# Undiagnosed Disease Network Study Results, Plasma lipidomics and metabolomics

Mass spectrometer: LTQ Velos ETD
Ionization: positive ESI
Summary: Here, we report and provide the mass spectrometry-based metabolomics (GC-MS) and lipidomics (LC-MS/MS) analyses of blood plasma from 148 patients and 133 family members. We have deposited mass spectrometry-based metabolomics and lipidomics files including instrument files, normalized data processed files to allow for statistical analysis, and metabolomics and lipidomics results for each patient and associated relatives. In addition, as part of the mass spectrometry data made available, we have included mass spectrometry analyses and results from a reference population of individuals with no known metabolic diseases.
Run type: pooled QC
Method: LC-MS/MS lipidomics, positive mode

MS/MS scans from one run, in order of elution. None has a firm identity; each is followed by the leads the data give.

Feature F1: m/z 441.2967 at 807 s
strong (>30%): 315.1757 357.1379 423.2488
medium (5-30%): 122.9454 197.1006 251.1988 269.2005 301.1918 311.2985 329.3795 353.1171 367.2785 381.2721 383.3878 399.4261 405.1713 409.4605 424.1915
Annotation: Composition C26H42NaO4+; not identified further. This ion alone may not settle the call.

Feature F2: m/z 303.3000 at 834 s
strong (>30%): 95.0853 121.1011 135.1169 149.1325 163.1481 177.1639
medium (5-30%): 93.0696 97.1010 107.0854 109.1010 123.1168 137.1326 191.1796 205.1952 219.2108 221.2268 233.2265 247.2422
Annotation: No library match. Formula candidates: C17H39N2O2+ (score 0.30, explains 71%). Small ions: 97.1010 C7H13+, 95.0853 C7H11+, 93.0696 C7H9+.

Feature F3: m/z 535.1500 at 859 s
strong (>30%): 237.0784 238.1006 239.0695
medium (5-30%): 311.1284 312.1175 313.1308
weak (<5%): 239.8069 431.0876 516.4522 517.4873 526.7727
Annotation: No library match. Formula candidates: C28H24FN2O8+ (score 0.09, explains 88%).

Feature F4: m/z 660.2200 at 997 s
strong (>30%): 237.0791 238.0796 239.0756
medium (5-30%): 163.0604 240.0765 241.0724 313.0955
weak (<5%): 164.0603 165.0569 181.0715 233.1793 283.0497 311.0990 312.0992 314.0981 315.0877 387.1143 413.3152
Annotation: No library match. Formula candidates: C31H38N3O11S+ (score 0.11, explains 88%). Small ions: 163.0604 C6H11O5+.

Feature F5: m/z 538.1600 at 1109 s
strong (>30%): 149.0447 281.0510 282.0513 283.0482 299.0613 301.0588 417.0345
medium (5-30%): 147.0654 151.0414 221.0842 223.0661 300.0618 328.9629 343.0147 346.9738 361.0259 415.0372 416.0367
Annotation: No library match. No confident formula. Small ions: 149.0447 C5H9O5+, 147.0654 C6H11O4+.

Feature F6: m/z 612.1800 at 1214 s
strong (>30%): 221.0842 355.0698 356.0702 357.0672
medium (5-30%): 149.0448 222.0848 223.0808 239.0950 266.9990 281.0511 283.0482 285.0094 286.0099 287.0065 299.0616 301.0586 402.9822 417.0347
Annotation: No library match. No confident formula. Small ions: 149.0448 C5H9O5+.

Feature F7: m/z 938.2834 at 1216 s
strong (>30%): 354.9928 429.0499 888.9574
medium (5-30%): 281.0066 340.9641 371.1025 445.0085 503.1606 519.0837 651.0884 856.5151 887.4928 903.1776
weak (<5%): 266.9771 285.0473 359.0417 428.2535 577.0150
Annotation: Reads as siloxane background ion. A better scan would help confirm this. Confidence 0.93.

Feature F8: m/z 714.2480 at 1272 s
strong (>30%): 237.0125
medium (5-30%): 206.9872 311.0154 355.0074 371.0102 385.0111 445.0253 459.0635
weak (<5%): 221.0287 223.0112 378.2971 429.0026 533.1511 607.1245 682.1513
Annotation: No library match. Formula candidates: C30H46NNaO15P+ (score 0.16, explains 93%).

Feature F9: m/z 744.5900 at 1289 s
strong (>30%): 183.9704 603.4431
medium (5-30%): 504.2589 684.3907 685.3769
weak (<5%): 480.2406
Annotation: Ion formula probably C42H83NO7P+. A better scan would help confirm this.

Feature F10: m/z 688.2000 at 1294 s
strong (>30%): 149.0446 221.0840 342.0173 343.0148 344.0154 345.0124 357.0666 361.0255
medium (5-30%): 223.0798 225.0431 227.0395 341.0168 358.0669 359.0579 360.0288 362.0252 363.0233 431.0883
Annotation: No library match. No confident formula. Small ions: 149.0446 C5H9O5+.

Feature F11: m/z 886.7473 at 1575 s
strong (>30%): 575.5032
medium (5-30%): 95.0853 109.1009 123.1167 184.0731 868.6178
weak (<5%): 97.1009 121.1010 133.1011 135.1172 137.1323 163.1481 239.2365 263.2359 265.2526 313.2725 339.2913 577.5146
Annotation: Ion C55H100NO7+, likely [M+NH4]+ of C55H96O7; structure open. Likely class: Glycerolipids. Confidence 0.89.
Assigned peaks: 95.0853 C7H11+; 109.1009 C8H13+; 121.1010 C9H13+; 123.1167 C9H15+; 135.1172 C10H15+; 184.0731 C9H12O4+•; 263.2359 C18H31O+; 313.2725 C19H37O3+; 575.5032 C37H67O4+

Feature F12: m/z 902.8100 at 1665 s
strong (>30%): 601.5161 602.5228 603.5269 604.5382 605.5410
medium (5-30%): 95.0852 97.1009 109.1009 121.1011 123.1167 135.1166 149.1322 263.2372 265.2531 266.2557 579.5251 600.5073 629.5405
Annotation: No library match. No confident formula. Small ions: 149.1322 C11H17+, 135.1166 C10H15+, 123.1167 C9H15+, 121.1011 C9H13+, 109.1009 C8H13+, 97.1009 C7H13+, 95.0852 C7H11+.
